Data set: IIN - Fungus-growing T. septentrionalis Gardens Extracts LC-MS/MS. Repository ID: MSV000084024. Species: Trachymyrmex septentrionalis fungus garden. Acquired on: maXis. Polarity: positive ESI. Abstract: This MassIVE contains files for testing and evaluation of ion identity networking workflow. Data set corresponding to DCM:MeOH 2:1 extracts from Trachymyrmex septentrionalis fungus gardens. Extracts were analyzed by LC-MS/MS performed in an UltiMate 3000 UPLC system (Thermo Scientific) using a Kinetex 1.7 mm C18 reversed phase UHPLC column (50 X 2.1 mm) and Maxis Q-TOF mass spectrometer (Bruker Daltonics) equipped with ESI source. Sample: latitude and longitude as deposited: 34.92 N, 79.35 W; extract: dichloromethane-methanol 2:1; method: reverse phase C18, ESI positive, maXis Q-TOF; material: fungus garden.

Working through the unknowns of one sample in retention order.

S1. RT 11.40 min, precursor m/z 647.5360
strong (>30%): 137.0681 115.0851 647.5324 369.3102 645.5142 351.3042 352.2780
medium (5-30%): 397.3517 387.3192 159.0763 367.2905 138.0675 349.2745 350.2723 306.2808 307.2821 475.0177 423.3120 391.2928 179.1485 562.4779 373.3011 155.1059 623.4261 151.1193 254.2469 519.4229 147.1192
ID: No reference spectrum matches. Formula candidates: C39H71N2O5+, score 0.29. By mass alone: 115.0851 C5H11N2O+.

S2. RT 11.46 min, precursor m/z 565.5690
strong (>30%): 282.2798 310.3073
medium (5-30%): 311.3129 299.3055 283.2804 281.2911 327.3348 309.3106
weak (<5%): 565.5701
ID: Ion formula C36H73N2O2+; adduct and structure open. A better scan would help confirm this.

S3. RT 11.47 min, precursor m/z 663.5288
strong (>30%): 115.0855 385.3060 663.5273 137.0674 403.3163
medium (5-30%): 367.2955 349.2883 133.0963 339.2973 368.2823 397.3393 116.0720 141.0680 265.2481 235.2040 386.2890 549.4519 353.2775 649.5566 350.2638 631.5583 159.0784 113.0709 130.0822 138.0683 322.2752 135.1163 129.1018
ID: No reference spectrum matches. No confident formula. By mass alone: 133.0963 C5H13N2O2+, 115.0855 C5H11N2O+, 113.0709 C5H9N2O+.

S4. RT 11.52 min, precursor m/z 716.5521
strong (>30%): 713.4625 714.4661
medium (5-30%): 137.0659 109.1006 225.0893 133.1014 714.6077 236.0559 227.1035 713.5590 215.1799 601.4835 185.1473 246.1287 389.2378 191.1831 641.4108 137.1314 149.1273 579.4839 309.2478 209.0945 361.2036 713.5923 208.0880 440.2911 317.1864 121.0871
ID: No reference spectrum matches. No confident formula. By mass alone: 149.1273 C6H17N2O2+, 133.1014 C10H13+.

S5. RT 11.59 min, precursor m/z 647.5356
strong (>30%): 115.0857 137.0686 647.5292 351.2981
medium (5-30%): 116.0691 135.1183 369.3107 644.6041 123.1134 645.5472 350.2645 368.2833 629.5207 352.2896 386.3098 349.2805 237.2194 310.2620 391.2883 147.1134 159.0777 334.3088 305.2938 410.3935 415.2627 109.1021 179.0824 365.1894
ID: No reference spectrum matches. No confident formula. By mass alone: 115.0857 C5H11N2O+, 109.1021 C8H13+.

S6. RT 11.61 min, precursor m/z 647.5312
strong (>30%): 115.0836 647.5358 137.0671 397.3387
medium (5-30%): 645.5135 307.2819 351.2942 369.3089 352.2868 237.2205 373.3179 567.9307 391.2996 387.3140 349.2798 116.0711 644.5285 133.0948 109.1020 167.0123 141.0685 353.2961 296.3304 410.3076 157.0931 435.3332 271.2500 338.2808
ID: Likely formula C37H72N2O5 ([M+Na]+, ion C37H72N2NaO5+). Another ion of the same compound would help confirm this.
Assigned peaks: m/z 647.5358 C37H72N2NaO5+ (precursor); m/z 397.3387 C21H46N2NaO3+; m/z 373.3179 C22H42N2NaO+; m/z 353.2961 C24H37N2+; m/z 349.2798 C19H38N2NaO2+; m/z 296.3304 C20H42N+; m/z 137.0671 C5H10N2NaO+; m/z 116.0711 C5H10NO2+; m/z 109.1020 C8H13+

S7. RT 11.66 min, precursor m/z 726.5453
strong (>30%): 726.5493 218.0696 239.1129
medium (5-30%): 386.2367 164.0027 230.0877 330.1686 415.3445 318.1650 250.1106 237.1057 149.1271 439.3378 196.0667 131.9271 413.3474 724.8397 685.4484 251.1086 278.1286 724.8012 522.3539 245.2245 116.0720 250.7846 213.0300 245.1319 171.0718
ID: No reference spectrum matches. No confident formula. By mass alone: 149.1271 C6H17N2O2+.

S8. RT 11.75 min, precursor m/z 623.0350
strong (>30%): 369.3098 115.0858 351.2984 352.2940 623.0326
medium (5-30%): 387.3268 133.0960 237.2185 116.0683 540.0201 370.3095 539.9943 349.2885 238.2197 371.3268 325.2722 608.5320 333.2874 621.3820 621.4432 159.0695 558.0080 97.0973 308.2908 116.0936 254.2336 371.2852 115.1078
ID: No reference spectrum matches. No confident formula. By mass alone: 133.0960 C5H13N2O2+, 115.0858 C5H11N2O+.

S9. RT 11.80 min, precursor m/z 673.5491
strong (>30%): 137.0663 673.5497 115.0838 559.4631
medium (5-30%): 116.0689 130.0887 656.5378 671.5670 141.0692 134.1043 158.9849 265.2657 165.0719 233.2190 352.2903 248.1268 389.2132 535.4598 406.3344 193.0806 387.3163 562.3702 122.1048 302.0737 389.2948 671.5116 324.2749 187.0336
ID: Ion formula C39H74N2NaO5+; adduct and structure open. Another ion of the same compound would help confirm this.

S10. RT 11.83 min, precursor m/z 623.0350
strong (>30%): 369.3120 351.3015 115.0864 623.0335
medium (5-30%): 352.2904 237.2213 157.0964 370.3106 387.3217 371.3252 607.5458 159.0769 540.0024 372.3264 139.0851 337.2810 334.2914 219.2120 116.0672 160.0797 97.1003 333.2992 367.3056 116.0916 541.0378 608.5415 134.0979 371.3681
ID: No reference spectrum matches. No confident formula. By mass alone: 115.0864 C5H11N2O+, 97.1003 C7H13+.

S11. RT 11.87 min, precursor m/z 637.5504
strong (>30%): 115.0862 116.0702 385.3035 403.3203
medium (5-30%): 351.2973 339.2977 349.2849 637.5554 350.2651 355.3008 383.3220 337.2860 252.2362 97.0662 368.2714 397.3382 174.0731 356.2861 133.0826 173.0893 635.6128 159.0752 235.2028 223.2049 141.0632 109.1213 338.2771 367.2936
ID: Best ion formula, uncertain: C38H73N2O5+.
Candidates for C38H72N2O5 [M+H]+, with the chance of each: CCCCCCCCC=CCCCCCCCC(=O)OC(CCCCCCC)CCCCCCC(=O)NC(CCCN)C(=O)O (18%); CCCCCCCC=CCCCCCCCC(=O)OC(CCCCCCCC)CCCCCCC(=O)NC(CCCN)C(=O)O (11%); CCCCCC=CCCCCCCCC(=O)OC(CCCCCCCCC)CCCCCCCC(=O)NC(CCCN)C(=O)O (5%); CCCCCCC=CCCCCCCCC(=O)OC(CCCCCCCC)CCCCCCCC(=O)NC(CCCN)C(=O)O (3%); none of these (63%)
Assigned peaks: m/z 637.5554 C38H73N2O5+ (precursor); m/z 385.3035 C21H41N2O4+; m/z 367.2936 C21H39N2O3+; m/z 351.2973 C21H39N2O2+; m/z 349.2849 C21H37N2O2+; m/z 339.2977 C20H39N2O2+; m/z 235.2028 C11H27N2O3+; m/z 223.2049 C15H27O+; m/z 159.0752 C6H11N2O3+; m/z 116.0702 C5H10NO2+; m/z 115.0862 C5H11N2O+

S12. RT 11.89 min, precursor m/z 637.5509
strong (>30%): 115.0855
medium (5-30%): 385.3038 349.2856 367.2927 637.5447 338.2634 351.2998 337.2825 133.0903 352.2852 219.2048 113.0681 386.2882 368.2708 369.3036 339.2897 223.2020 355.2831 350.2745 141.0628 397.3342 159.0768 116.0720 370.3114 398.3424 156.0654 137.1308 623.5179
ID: Best ion formula, uncertain: C38H73N2O5+.
Candidates for C38H72N2O5 [M+H]+, with the chance of each: CCCCCCCC=CCCCCCCCC(=O)OC(CCCCCCCC)CCCCCCC(=O)NC(CCCN)C(=O)O (13%); CCCCCCCCC=CCCCC(CCCCCCCC(=O)NC(CCCN)C(=O)O)OC(=O)CCCCCCCCCC (4%); none of these (83%)
Assigned peaks: m/z 637.5447 C38H73N2O5+ (precursor); m/z 397.3342 C24H45O4+; m/z 386.2882 C21H40NO5+; m/z 385.3038 C21H41N2O4+; m/z 367.2927 C21H39N2O3+; m/z 355.2831 C21H39O4+; m/z 352.2852 C21H38NO3+; m/z 351.2998 C21H39N2O2+; m/z 349.2856 C21H37N2O2+; m/z 339.2897 C21H39O3+; m/z 337.2825 C20H37N2O2+; m/z 219.2048 C11H27N2O2+; m/z 159.0768 C6H11N2O3+; m/z 156.0654 C7H10NO3+; m/z 115.0855 C5H11N2O+

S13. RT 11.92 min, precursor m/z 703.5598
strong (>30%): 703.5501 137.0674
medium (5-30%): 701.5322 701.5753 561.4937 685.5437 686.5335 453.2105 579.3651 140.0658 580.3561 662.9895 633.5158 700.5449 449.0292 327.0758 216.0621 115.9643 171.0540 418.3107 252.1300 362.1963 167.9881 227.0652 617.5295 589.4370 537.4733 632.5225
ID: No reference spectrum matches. Formula candidates: C37H75N4O8+, score 0.11. Mass differences fit NH3 to 686.5335.

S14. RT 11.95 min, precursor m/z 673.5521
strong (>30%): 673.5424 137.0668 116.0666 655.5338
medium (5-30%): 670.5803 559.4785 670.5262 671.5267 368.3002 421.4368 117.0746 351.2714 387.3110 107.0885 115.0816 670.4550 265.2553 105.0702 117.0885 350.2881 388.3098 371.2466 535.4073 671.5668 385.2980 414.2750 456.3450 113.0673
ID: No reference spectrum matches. No confident formula. By mass alone: 105.0702 C8H9+.

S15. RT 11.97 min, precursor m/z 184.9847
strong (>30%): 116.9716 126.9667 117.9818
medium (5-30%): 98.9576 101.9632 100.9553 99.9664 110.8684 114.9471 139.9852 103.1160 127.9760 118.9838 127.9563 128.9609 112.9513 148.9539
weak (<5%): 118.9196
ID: Reads as inorganic or metal-containing ion.

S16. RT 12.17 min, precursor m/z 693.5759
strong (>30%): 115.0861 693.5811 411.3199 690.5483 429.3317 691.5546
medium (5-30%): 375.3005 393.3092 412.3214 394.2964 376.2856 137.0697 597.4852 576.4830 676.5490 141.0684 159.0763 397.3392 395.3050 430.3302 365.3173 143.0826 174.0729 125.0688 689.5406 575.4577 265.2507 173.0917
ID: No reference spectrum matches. Formula candidates: C41H77N2O6+, score 0.51. If right, neutral C41H76N2O6, [M+H]+. Assuming C41H77N2O6+: peaks explained: 676.5490 C41H74NO6+, 429.3317 C23H45N2O5+, 411.3199 C23H43N2O4+, 397.3392 C23H45N2O3+, 394.2964 C23H40NO4+, 393.3092 C23H41N2O3+, 376.2856 C23H38NO3+, 375.3005 C23H39N2O2+, 265.2507 C18H33O+, 173.0917 C7H13N2O3+, 159.0763 C6H11N2O3+, 143.0826 C6H11N2O2+, 141.0684 C11H9+, 137.0697 C7H9N2O+, 115.0861 C5H11N2O+. Mass differences fit NH3 to 676.5490.

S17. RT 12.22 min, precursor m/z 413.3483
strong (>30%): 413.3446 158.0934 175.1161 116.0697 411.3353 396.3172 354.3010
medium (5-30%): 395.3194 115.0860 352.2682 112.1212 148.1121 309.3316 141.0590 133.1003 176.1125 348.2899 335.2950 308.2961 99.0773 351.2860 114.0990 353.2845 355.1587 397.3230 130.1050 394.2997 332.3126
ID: [M+H]+ of C22H44N4O3; probably C16:0 N-Acyl Arginine, CCCCCCCCCCCCCCCC(=O)NC(CCCN=C(N)N)C(=O)O or a near isomer.

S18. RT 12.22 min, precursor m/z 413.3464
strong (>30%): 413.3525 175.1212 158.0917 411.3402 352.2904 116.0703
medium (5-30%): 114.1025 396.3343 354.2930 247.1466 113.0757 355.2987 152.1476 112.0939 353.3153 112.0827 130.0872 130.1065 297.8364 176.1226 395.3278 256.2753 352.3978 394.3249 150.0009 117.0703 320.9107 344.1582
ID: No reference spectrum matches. No confident formula. By mass alone: 130.0872 C6H12NO2+, 117.0703 C9H9+, 116.0703 C5H10NO2+.

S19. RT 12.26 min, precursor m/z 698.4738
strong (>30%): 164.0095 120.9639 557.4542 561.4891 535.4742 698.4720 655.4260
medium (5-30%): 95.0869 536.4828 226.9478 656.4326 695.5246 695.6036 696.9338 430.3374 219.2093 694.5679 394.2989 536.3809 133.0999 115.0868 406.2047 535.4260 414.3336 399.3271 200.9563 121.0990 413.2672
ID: Likely the lipid PE 31:1 (C36H70NO8P, [M+Na]+).
Assigned peaks: m/z 698.4720 C36H70NNaO8P+ (precursor); m/z 655.4260 C34H65NaO8P+ (loss of C2H5N); m/z 557.4542 C34H62NaO4+ (loss of C2H8NO4P); m/z 536.3809 C29H56NNaO4P+ (loss of C7H14O4); m/z 535.4742 C34H63O4+ (loss of C2H7NNaO4P); m/z 414.3336 C25H45NNaO2+; m/z 413.2672 C19H42O7P+; m/z 200.9563 C4H3NaO6P+
